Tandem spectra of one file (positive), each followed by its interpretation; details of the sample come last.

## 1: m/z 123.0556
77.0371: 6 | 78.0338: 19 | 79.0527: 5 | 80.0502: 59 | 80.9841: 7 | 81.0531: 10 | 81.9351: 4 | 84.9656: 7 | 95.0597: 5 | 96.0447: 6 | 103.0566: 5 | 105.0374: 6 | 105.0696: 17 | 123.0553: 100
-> [M+H]+ of C6H6N2O, probably Nicotinamide, NC(=O)c1cccnc1. A better scan would help confirm this. Estimated probability 0.84. tR 29.8 min.
Peak assignments: 78.0338: C5H4N+ (loss of CH3NO) | 80.0502: C5H6N+ (loss of HNCO) | 95.0597: C5H7N2+ (loss of CO) | 96.0447: C5H6NO+ (loss of HCN) | 123.0553: precursor
Structure candidates for C6H6N2O [M+H]+, most likely first: 84% Nicotinamide, NC(=O)c1cccnc1 | 16% none of these

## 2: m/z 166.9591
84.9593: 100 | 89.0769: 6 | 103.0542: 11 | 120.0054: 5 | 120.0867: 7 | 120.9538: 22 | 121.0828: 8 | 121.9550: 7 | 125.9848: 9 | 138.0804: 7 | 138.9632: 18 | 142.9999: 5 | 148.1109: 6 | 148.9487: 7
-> Reads as inorganic or metal-containing ion. Estimated probability 0.80. tR 29.8 min.

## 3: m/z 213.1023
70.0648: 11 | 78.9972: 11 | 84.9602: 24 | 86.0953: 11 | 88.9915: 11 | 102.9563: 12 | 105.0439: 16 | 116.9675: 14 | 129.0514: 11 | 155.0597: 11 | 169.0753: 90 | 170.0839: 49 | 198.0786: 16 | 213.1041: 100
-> No annotation. tR 29.8 min.

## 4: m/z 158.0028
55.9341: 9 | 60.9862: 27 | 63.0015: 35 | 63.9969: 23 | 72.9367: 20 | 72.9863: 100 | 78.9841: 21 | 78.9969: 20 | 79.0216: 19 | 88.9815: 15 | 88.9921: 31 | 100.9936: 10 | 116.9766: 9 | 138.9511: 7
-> Reads as inorganic or metal-containing ion. A better scan would help confirm this. Estimated probability 0.78. tR 29.8 min.

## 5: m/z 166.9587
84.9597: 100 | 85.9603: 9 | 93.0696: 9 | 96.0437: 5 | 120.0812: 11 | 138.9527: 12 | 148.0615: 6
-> Reads as inorganic or metal-containing ion. Estimated probability 0.80. tR 29.8 min.

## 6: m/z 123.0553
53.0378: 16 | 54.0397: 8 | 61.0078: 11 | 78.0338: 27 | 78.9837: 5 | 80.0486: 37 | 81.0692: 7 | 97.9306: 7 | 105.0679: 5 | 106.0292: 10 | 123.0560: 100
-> [M+H]+ of C6H6N2O; a weak lead is Nicotinamide, NC(=O)c1cccnc1 or something close to it. A better scan would help confirm this. Estimated probability 0.55. tR 29.8 min.
Peak assignments: 53.0378: C4H5+ (loss of C2H2N2O) | 78.0338: C5H4N+ (loss of CH3NO) | 80.0486: C5H6N+ (loss of HNCO) | 106.0292: C6H4NO+ (loss of NH3) | 123.0560: precursor
Structure candidates for C6H6N2O [M+H]+, most likely first: 35% Nicotinamide, NC(=O)c1cccnc1 | 3% Isonicotinamide, NC(=O)c1ccncc1 | 62% none of these

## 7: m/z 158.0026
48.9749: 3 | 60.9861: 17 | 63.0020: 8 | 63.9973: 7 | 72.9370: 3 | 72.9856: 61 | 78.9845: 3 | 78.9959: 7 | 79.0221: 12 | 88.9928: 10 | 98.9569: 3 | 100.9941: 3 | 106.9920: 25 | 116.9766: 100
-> Reads as inorganic or metal-containing ion. Estimated probability 0.80. tR 29.8 min.

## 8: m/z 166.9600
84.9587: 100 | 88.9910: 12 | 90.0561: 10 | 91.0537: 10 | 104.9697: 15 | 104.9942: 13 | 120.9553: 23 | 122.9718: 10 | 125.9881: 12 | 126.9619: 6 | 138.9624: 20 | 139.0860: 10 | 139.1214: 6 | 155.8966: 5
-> Reads as inorganic or metal-containing ion. Estimated probability 0.80. tR 29.8 min.

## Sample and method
Species: Pseudomonas aeruginosa
MS platform: timsTOF Pro
Strain: isolate CH2682
Medium: LB medium
Time: grown to OD600 about 2
Material: bacterial cell pellet
Method: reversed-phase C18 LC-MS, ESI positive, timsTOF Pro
Extract: methanol
Dataset: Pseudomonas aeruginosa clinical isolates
